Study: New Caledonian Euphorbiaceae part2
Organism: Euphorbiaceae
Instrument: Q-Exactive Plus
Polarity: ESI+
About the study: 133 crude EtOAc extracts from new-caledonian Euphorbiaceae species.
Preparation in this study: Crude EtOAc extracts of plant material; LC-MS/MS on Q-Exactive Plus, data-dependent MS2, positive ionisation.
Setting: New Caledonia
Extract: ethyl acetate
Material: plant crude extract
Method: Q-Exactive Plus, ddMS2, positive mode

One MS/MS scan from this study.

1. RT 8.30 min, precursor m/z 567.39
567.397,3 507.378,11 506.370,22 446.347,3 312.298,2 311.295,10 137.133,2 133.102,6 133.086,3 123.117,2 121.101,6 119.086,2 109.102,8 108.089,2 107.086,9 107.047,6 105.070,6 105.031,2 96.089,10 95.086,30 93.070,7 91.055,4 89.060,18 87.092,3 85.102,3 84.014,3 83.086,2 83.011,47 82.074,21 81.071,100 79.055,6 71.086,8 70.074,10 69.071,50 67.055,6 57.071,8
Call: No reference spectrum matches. No confident formula. Small ions: 109.102 C8H13+, 107.086 C8H11+, 105.070 C8H9+, 95.086 C7H11+, 93.070 C7H9+, 89.060 C4H9O2+, 81.071 C6H9+, 79.055 C6H7+, 71.086 C5H11+, 69.071 C5H9+, 67.055 C5H7+, 57.071 C4H9+. Possible markers: 89.060 (polyethylene glycol unit).
